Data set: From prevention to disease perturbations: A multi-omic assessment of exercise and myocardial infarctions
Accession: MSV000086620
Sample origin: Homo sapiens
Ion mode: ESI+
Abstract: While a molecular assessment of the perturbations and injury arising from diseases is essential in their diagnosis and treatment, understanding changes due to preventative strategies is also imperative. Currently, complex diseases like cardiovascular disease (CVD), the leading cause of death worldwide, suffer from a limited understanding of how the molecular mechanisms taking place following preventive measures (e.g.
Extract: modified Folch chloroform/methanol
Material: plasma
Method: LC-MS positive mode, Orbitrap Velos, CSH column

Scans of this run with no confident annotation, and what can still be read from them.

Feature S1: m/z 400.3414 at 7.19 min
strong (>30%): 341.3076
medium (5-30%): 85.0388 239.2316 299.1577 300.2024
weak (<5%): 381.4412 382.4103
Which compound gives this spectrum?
Best ion formula, uncertain: C23H46NO4+. A better scan would help confirm this.

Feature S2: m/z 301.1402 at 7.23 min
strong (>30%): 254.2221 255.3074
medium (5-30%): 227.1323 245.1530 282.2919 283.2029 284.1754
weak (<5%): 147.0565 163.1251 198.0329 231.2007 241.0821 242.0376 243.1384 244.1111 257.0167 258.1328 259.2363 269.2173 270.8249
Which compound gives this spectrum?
Composition C16H22NaO4+; not identified further. A better scan would help confirm this.

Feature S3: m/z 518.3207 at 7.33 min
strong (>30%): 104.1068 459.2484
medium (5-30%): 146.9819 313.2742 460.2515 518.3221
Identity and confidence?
Likely the lipid LPC 16:0 (C24H50NO7P, [M+Na]+).
Annotated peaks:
  518.3221: C24H50NNaO7P+ precursor
  459.2484: C21H41NaO7P+ (loss of C3H9N)
  313.2742: C19H37O3+
  146.9819: C2H5NaO4P+
  104.1068: C5H14NO+

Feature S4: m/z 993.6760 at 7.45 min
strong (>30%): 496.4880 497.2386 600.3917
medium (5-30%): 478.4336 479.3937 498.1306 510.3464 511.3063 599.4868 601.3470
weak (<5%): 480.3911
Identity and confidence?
Best ion formula, uncertain: C48H101N2O14P2+. What was isolated is the M+2 isotope of that ion.

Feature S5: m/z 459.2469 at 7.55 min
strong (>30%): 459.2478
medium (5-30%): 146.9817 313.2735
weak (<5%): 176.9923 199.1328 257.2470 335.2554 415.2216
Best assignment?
Tentatively C=COP(=O)(O)OCC(O)COC(=O)CCCCCCCCCCCCCCC or a related isomer (C21H41O7P, [M+Na]+). Class: Glycerophospholipids.
Annotated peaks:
  459.2478: C21H41NaO7P+ precursor
  415.2216: C19H37NaO6P+ (loss of C2H4O)
  313.2735: C19H37O3+
  199.1328: C11H19O3+
  146.9817: C2H5NaO4P+
Ranked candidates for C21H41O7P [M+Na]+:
  C=COP(=O)(O)OCC(O)COC(=O)CCCCCCCCCCCCCCC: 0.25
  CCCCCCCCCCCCCCCC(=O)OCC(O)COP1(=O)OCCO1 (in silico): 0.10
  other: 0.65

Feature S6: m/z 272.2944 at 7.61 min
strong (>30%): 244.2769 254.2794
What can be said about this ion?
Composition C17H38NO+; not identified further. A better scan would help confirm this.

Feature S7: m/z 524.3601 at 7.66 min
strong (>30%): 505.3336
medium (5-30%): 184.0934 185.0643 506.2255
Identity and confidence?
Best ion formula, uncertain: C26H53NO7P+. What was isolated is the M+2 isotope of that ion.

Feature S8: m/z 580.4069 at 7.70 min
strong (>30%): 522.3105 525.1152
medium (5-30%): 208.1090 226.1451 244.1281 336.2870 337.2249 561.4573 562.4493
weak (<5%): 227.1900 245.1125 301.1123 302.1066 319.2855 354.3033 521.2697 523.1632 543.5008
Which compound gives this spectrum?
Best ion formula, uncertain: C28H59N3O7P+. A better scan would help confirm this. Some main peaks are unassigned, so the spectrum may be mixed.

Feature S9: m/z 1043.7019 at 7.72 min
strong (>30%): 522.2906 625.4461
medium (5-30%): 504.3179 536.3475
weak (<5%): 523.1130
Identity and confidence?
Composition C52H105N2O14P2+; not identified further. A better scan would help confirm this. Some main peaks are unassigned, so the spectrum may be mixed.

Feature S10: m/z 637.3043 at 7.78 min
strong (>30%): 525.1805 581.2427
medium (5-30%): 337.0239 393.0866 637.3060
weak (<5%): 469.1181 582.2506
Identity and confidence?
Ranked ion formulas (unconfirmed): C29H49O15+, score 0.87. Top candidate: [M+H]+ of C29H48O15. If C29H49O15+: assigned ions: 581.2427 C25H41O15+, 525.1805 C21H33O15+, 469.1181 C17H25O15+, 393.0866 C11H21O15+, 337.0239 C7H13O15+. Precursor loses C4H8 to 581.2427.

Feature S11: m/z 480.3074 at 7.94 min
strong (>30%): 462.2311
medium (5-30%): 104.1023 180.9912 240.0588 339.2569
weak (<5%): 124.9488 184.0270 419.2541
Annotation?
Best ion formula, uncertain: C23H47NO7P+. A better scan would help confirm this. Some main peaks are unassigned, so the spectrum may be mixed.

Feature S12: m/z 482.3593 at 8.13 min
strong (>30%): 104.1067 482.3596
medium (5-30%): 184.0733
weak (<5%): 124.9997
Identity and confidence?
Likely the lipid LPC O-16:0 (C24H52NO6P, [M+H]+).
Annotated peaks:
  482.3596: C24H53NO6P+ precursor
  184.0733: C5H15NO4P+
  124.9997: C2H6O4P+
  104.1067: C5H14NO+

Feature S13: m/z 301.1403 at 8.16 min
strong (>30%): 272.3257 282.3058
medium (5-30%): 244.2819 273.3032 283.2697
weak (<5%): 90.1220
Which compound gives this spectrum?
Composition C16H22NaO4+; not identified further. This ion alone may not settle the call. Some main peaks are unassigned, so the spectrum may be mixed.

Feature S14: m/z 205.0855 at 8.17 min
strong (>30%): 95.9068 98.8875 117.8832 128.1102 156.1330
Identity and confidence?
Best ion formula, uncertain: C12H13O3+.

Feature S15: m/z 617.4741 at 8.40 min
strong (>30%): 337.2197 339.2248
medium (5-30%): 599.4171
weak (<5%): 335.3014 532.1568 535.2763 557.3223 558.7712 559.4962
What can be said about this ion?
Best ion formula, uncertain: C36H66NaO6+. A better scan would help confirm this.
